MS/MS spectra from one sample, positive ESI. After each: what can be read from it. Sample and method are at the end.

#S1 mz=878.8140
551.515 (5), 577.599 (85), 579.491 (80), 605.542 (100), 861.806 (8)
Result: Best ion formula, uncertain: C55H108NO6+. RT = 28.6 min

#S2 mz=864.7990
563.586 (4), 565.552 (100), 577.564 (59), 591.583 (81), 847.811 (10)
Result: Best ion formula, uncertain: C54H106NO6+. This scan alone may not settle the call. RT = 28.3 min

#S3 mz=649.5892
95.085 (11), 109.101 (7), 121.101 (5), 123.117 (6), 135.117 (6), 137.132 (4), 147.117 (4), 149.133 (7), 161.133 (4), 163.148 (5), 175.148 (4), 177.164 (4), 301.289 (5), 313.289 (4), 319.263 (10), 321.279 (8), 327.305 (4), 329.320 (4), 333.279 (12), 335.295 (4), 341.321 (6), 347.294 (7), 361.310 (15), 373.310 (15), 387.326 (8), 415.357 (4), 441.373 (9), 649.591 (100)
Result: Tentatively the lipid CE 18:2 (C45H76O2, [M+H]+). Confidence 0.51. RT = 28.5 min.
Peak formulas, by exact mass: 649.591 C45H77O2+ (precursor); 441.373 C30H49O2+; 415.357 C28H47O2+; 387.326 C26H43O2+; 373.310 C25H41O2+; 361.310 C24H41O2+; 347.294 C23H39O2+; 341.321 C25H41+; 335.295 C22H39O2+; 333.279 C22H37O2+; 329.320 C24H41+; 327.305 C24H39+; 321.279 C21H37O2+; 319.263 C21H35O2+; 313.289 C23H37+; 301.289 C22H37+; 177.164 C13H21+; 175.148 C13H19+; 163.148 C12H19+; 161.133 C12H17+; 149.133 C11H17+; 147.117 C11H15+; 137.132 C10H17+; 135.117 C10H15+; 123.117 C9H15+; 121.101 C9H13+; 109.101 C8H13+; 95.085 C7H11+

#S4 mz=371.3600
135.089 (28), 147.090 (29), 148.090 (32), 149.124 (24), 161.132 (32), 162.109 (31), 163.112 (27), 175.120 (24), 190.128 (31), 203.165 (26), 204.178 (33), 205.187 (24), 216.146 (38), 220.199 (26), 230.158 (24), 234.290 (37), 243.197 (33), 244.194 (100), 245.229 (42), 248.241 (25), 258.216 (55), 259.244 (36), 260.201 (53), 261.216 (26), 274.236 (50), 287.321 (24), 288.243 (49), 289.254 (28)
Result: Fragments with one fitting formula: 163.112 C11H15O+, 161.132 C12H17+. Formula: undetermined. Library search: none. RT = 28.4 min

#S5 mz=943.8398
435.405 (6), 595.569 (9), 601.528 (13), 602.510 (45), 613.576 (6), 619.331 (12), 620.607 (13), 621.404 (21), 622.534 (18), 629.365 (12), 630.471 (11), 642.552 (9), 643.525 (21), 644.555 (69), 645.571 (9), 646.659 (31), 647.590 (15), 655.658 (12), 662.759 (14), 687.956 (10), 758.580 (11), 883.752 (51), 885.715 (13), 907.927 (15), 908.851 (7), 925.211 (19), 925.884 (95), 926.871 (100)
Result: Best ion formula, uncertain: C59H111N2O6+. This ion alone may not settle the call. RT = 28.3 min

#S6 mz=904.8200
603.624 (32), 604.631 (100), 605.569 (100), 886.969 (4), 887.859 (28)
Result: Best ion formula, uncertain: C57H108NO6+. What was isolated is the M+2 isotope of that ion. RT = 28.1 min

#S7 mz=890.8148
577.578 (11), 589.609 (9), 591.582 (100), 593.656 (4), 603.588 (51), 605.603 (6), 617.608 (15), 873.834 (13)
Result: Best ion formula, uncertain: C56H108NO6+. This scan alone may not settle the call. RT = 28.4 min

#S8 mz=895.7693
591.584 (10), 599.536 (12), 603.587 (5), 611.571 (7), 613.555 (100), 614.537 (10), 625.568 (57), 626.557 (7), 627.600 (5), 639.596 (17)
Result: Likely formula C56H104O6 ([M+Na]+, ion C56H104NaO6+). Class: Glycerolipids. This scan alone may not settle the call. Confidence 0.92. RT = 28.3 min.
Peak formulas, by exact mass: 613.555 C41H73O3+; 611.571 C40H76NaO2+; 599.536 C38H72NaO3+

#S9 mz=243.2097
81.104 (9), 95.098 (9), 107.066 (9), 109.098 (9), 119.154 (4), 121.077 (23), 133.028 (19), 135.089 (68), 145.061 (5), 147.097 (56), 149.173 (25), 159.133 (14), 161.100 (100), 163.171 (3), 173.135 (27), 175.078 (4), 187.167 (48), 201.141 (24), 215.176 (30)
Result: Composition C18H27+; not identified further. This scan alone may not settle the call. Much of the strong signal is not assigned to this ion. RT = 28.5 min

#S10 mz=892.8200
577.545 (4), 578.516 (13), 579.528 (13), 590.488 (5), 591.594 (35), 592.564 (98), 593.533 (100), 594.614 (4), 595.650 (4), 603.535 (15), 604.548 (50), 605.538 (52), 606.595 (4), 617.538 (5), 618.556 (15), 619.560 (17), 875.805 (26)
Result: Best ion formula, uncertain: C56H108NO6+. What was isolated is the M+2 isotope of that ion. RT = 28.3 min

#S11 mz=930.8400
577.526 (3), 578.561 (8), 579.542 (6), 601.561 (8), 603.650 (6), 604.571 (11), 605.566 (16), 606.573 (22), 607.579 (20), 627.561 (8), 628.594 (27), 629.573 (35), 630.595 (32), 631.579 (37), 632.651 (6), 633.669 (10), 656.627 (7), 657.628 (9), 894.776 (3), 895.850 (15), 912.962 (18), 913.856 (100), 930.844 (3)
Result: Best ion formula, uncertain: C59H110NO6+. What was isolated is the M+2 isotope of that ion. RT = 28.3 min

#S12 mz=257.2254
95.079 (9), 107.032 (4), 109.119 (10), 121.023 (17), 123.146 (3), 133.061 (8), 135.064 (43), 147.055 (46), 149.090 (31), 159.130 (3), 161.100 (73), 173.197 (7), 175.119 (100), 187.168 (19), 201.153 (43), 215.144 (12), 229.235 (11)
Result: Composition C19H29+; not identified further. This scan alone may not settle the call. Much of the strong signal is not assigned to this ion. RT = 28.5 min

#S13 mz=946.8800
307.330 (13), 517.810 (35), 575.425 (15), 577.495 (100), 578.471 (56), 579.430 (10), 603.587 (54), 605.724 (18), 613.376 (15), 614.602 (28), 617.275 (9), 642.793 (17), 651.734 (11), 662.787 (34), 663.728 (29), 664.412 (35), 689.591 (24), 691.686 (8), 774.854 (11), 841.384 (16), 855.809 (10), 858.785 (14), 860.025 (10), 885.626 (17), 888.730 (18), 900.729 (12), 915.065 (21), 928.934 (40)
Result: Best ion formula, uncertain: C60H116NO6+. This scan alone may not settle the call. RT = 28.2 min

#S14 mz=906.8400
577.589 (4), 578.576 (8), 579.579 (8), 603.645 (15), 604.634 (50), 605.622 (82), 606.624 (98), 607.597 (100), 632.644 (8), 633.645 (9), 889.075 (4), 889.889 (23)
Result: Best ion formula, uncertain: C57H110NO6+. What was isolated is the M+2 isotope of that ion. RT = 28.6 min

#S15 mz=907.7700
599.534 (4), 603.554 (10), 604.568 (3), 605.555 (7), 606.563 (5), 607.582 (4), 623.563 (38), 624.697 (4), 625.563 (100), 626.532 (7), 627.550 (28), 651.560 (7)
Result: Composition C57H104NaO6+; not identified further. This scan alone may not settle the call. RT = 28.2 min

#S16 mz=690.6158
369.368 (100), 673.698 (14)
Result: Best ion formula, uncertain: C47H80NO2+. This scan alone may not settle the call. Much of the strong signal is not assigned to this ion. RT = 28.3 min

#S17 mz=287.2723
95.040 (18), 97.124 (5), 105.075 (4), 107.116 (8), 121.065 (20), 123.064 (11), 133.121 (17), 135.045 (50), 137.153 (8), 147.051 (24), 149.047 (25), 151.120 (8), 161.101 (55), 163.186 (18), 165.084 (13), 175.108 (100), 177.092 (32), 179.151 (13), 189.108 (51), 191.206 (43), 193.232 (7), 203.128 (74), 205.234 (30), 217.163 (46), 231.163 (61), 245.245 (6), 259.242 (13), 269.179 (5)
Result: Composition C21H35+; not identified further. This scan alone may not settle the call. Much of the strong signal is not assigned to this ion. RT = 28.5 min

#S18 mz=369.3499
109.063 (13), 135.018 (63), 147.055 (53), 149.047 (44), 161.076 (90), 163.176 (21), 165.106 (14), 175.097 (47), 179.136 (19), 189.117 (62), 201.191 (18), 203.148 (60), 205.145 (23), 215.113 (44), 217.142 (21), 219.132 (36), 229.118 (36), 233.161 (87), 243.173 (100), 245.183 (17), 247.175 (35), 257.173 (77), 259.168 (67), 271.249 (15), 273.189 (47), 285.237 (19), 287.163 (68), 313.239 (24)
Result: Composition C27H45+; not identified further. This scan alone may not settle the call. Much of the strong signal is not assigned to this ion. RT = 28.5 min

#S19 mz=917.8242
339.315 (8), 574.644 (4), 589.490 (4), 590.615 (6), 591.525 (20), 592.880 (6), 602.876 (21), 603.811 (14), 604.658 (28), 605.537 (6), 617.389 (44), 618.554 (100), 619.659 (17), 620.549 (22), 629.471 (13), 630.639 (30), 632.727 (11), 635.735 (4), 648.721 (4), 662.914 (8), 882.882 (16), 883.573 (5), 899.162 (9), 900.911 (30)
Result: Best ion formula, uncertain: C57H109N2O6+. This ion alone may not settle the call. RT = 28.2 min

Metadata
Organism: Homo sapiens
Acquired on: LTQ Velos ETD
Material: blood plasma
Method: LC-MS/MS lipidomics positive mode
Clinical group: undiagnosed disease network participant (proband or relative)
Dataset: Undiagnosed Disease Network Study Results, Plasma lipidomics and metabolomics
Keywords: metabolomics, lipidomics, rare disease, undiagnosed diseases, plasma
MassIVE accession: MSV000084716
